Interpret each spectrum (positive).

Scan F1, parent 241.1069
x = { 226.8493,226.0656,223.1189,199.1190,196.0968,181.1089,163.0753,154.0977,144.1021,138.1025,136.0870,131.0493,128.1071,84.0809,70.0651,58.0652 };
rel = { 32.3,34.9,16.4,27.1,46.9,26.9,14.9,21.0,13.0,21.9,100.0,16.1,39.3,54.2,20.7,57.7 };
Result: By mass alone: 138.1025 C7H12N3+, 136.0870 C7H10N3+, 84.0809 C5H10N+, 70.0651 C4H8N+, 58.0652 C3H8N+. Formula: undetermined. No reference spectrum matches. Collision energy 30.

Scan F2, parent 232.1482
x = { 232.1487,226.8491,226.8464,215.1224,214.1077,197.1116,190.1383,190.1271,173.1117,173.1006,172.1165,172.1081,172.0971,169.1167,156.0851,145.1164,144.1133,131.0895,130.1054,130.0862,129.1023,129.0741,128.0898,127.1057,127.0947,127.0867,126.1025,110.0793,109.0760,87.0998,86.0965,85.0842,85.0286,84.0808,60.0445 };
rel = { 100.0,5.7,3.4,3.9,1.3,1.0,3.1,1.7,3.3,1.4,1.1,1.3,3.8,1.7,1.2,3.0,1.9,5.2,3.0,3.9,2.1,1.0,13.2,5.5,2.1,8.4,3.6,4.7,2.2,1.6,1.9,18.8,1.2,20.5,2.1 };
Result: Composition C9H19N4O3+; not identified further. The selected precursor is its M+1 isotope peak. Collision energy 30.

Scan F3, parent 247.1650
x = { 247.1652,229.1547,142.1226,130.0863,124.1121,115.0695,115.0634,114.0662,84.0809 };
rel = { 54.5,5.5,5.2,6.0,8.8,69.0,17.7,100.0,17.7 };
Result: Composition C11H23N2O4+; not identified further. Another ion of the same compound would help confirm this. Collision energy 30.

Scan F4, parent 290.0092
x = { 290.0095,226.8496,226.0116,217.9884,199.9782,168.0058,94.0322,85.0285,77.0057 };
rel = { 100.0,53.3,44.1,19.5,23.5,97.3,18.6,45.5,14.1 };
assignment = ["C8H13KNO6S+ precursor","","C7H9KNO5+","C5H9KNO4S+","C5H7KNO3S+","C5H7KNO3+","C2H8NOS+","C4H5O2+","C2H5OS+"]
Result: Likely formula C8H13NO6S ([M+K]+, ion C8H13KNO6S+). Class: Carboxylic acids and derivatives. Another ion of the same compound would help confirm this. Estimated probability 0.79. Collision energy 30.

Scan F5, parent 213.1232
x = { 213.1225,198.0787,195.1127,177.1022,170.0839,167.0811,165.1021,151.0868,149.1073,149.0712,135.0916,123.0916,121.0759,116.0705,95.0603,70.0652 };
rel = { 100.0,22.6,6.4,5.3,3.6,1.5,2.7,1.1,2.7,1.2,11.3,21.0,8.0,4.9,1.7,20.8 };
assignment = ["C10H17N2O3+ precursor","","C10H15N2O2+","C10H13N2O+","","C8H11N2O2+","C9H13N2O+","C8H11N2O+","C9H13N2+","C8H9N2O+","C8H11N2+","C7H11N2+","C7H9N2+","C5H10NO2+","C5H7N2+","C4H8N+"]
Result: Best ion formula, uncertain: C10H17N2O3+. Estimated probability 0.79. Collision energy 30.

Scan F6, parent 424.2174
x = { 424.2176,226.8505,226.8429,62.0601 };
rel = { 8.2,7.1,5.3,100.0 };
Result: By mass alone: 62.0601 C2H8NO+. Tentative formulas, best first: C18H34NO10+ (score 0.42, explains 51%). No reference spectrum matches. Collision energy 30.

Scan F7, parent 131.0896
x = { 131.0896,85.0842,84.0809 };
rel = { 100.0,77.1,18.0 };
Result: Composition C6H12NO2+; not identified further. The selected precursor is its M+1 isotope peak. Collision energy 30.

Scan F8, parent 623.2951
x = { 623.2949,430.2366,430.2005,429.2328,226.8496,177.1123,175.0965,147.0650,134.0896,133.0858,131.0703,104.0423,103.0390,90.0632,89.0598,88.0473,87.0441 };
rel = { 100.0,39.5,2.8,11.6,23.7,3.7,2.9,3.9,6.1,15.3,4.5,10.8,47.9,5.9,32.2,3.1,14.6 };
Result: Likely formula C24H44O17 ([M+NH4]+, ion C24H48NO17+). The selected precursor is its M+1 isotope peak. Estimated probability 0.89. Collision energy 30.

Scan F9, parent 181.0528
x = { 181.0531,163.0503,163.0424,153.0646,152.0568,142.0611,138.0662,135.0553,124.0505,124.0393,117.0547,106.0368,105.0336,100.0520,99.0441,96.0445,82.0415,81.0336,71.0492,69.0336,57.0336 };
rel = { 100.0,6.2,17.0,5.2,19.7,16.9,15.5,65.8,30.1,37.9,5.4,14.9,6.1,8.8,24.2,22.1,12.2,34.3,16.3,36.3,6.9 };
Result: Best ion formula, uncertain: C6H13O4S+. This spectrum alone may not be enough to confirm it. Collision energy 30.

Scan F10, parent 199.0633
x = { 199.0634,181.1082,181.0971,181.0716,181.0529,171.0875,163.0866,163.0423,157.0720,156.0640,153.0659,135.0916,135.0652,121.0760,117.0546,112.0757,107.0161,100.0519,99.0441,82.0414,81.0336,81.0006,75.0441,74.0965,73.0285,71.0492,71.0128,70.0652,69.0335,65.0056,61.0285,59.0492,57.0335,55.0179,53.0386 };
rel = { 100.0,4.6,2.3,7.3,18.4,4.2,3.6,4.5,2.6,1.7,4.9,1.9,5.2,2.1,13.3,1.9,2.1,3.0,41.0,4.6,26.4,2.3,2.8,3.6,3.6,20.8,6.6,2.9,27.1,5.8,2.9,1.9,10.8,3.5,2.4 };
assignment = ["C6H15O5S+ precursor","","","","C6H13O4S+","","","C6H11O3S+","","","","","C5H11O4+","","C5H9O3+","","C3H7O2S+","","C5H7O2+","","C5H5O+","CH5O2S+","C3H7O2+","","C3H5O2+","C4H7O+","C3H3O2+","","C4H5O+","CH5OS+","C2H5O2+","C3H7O+","C3H5O+","C3H3O+","C4H5+"]
Result: Best ion formula, uncertain: C6H15O5S+. Estimated probability 0.67. Collision energy 30.
Chance of each structure for C6H14O5S [M+H]+: 5-methylsulfanyloxypentane-1,2,3,4-tetrol, CSOCC(O)C(O)C(O)CO (0.19); CS(=O)CC(O)C(O)C(O)CO (in silico) (0.11); other (0.70)

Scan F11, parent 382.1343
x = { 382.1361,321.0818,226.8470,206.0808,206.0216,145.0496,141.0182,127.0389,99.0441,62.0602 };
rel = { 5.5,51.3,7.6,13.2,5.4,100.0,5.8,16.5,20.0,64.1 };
assignment = ["C14H24NO11+ precursor","C12H17O10+","","C11H12NO3+","","C6H9O4+","C6H5O4+","C6H7O3+","C5H7O2+","C2H8NO+"]
Result: Best ion formula, uncertain: C14H24NO11+. Estimated probability 0.63. Collision energy 30.
Chance of each structure for C14H25NO12 [M+H-H2O]+: beta-GlcpA-(1->4)-GlcpOCH2CH2NH2, NCCOC1OC(CO)C(OC2OC(C(=O)O)C(O)C(O)C2O)C(O)C1O (0.12); other (0.88)

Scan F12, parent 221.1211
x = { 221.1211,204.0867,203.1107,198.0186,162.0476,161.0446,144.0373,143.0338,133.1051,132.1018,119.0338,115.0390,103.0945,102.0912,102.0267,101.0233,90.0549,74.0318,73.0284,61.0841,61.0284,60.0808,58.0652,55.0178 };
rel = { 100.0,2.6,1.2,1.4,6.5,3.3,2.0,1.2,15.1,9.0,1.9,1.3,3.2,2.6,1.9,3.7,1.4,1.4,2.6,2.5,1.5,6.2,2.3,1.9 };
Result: Composition C9H18NO5+; not identified further. The selected precursor is its M+1 isotope peak. Estimated probability 0.98. Collision energy 30.

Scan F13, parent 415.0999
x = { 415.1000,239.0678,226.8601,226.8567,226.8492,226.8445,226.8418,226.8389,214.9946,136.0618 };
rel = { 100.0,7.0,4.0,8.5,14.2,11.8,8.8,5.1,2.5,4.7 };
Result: Composition C16H24KO10+; not identified further. Another ion of the same compound would help confirm this. Collision energy 30.

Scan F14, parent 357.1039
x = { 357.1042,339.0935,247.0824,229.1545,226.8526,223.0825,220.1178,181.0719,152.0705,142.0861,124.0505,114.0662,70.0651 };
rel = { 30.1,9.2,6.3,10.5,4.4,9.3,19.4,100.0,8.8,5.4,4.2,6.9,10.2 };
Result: Losses from the precursor: C6H8O6 to 181.0719. Tentative formulas, best first: C13H17N4O8+ (score 0.65, explains 70%). If right, neutral C13H16N4O8, [M+H]+. Under C13H17N4O8+: fragments: 339.0935 C13H15N4O7+, 247.0824 C11H11N4O3+, 223.0825 C9H11N4O3+, 181.0719 C7H9N4O2+, 152.0705 C8H10NO2+, 142.0861 C7H12NO2+, 124.0505 C5H6N3O+, 114.0662 C4H8N3O+, 70.0651 C4H8N+. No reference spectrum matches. Collision energy 30.

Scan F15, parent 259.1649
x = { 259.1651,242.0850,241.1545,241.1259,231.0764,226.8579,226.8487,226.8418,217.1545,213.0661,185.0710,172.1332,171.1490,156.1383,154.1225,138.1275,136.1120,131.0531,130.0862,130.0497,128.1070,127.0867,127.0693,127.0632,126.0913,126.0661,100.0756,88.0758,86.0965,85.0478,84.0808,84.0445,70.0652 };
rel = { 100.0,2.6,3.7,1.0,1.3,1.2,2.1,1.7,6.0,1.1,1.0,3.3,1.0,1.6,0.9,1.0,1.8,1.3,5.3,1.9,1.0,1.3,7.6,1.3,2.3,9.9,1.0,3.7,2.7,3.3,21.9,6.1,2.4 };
assignment = ["C12H23N2O4+ precursor","","C12H21N2O3+","","","","","","C10H21N2O3+","","","C9H18NO2+","C9H19N2O+","C9H18NO+","C9H16NO+","C9H16N+","C9H14N+","","C6H12NO2+","C5H8NO3+","C7H14NO+","C6H11N2O+","","","C7H12NO+","","C5H10NO+","C4H10NO+","C5H12N+","","C5H10N+","C4H6NO+","C4H8N+"]
Result: Likely formula C12H22N2O4 ([M+H]+, ion C12H23N2O4+). Class: Carboxylic acids and derivatives. Estimated probability 0.86. Collision energy 30.
